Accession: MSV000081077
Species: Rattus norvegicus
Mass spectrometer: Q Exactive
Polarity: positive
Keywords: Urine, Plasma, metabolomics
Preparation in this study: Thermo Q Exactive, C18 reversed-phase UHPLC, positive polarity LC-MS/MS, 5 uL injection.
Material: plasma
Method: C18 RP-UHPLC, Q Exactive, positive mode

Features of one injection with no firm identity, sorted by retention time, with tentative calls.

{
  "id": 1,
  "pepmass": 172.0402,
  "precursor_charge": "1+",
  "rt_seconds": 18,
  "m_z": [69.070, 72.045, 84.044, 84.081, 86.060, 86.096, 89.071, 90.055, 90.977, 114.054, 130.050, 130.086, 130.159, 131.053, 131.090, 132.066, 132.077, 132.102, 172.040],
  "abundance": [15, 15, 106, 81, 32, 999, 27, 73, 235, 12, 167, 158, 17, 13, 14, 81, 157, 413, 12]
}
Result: Ion formula C5H11NNaO2S+; adduct and structure open. This ion alone may not settle the call. Some main peaks are unassigned, so the spectrum may be mixed.

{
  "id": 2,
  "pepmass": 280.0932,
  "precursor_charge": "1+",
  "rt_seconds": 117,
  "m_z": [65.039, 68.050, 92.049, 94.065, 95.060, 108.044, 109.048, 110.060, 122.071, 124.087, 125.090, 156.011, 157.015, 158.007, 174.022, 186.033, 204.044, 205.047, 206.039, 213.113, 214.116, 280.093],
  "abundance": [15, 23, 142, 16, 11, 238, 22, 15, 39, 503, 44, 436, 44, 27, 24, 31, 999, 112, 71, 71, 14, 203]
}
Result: By mass alone: 124.087 C6H10N3+, 108.044 C6H6NO+, 92.049 C6H6N+.

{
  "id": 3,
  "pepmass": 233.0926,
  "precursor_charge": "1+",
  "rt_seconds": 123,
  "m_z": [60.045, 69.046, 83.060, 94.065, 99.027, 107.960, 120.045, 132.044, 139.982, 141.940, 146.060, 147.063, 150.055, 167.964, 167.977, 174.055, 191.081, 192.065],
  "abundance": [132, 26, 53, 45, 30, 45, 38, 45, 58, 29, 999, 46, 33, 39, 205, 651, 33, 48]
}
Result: Ion C12H13N2O3+, likely [M+H]+ of C12H12N2O3; structure open.
Ranked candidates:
0.16 CC(=O)NC1CC(=O)c2ccccc2NC1=O as [M+H]+ (in silico)
0.05 CC(=O)NC(=O)Cc1c[nH]c2ccc(O)cc12 as [M+H]+ (in silico)
0.04 2-acetamido-4-(2-aminophenyl)-4-oxobutanoic acid, CC(=O)NC(CC(=O)c1ccccc1N)C(=O)O as [M+H-H2O]+
0.75 none of these
Peak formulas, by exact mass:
192.065 = C10H10NO3+ (C2H3N lost)
174.055 = C10H8NO2+ (C2H5NO lost)
146.060 = C9H8NO+ (C3H5NO2 lost)
132.044 = C8H6NO+ (C4H7NO2 lost)
94.065 = C6H8N+ (C6H5NO3 lost)
83.060 = C4H7N2+ (C8H6O3 lost)
60.045 = C2H6NO+ (C10H7NO2 lost)

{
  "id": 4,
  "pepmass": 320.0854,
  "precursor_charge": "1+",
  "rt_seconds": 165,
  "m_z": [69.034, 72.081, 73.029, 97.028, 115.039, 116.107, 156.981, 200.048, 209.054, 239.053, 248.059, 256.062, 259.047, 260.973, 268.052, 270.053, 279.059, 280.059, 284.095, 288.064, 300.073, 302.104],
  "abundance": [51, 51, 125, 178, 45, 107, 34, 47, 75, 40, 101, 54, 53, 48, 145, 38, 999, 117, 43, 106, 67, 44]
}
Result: By mass alone: 116.107 C6H14NO+, 97.028 C5H5O2+, 73.029 C3H5O2+, 72.081 C4H10N+, 69.034 C4H5O+.

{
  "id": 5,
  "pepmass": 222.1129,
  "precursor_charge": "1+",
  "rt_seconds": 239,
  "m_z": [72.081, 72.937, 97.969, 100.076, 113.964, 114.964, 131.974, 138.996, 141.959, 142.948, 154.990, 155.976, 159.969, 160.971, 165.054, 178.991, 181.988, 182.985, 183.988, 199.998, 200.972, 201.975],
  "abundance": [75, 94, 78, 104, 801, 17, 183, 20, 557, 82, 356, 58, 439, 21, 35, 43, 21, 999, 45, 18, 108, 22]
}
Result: Ion formula probably C12H16NO3+. This spectrum alone may not be enough to confirm it. Some main peaks are unassigned, so the spectrum may be mixed.

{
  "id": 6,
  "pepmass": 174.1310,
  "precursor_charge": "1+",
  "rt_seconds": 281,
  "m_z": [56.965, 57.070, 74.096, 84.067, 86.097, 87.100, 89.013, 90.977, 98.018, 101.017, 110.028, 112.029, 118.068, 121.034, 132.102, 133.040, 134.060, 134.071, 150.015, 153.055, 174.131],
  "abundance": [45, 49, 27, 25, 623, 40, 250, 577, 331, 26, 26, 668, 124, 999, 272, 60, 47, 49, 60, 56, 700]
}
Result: Ion formula probably C9H20NS+. This spectrum alone may not be enough to confirm it. Some main peaks are unassigned, so the spectrum may be mixed.

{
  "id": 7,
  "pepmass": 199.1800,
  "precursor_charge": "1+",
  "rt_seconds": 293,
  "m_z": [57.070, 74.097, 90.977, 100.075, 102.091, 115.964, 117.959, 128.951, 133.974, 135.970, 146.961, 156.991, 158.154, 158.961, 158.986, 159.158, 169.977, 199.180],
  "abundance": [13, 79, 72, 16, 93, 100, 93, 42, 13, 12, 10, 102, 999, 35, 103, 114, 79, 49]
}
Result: Ion formula probably C11H23N2O+. This spectrum alone may not be enough to confirm it.
Peak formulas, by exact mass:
199.180 = precursor
158.154 = C9H20NO+ (C2H3N lost)
102.091 = C5H12NO+ (C6H11N lost)
74.097 = C4H12N+ (C7H11NO lost)

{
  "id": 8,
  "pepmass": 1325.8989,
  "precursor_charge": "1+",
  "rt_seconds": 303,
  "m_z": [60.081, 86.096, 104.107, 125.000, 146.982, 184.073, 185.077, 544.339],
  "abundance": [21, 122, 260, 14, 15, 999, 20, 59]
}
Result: By mass alone: 104.107 C5H14NO+, 86.096 C5H12N+. Possible markers: 104.107 (choline).
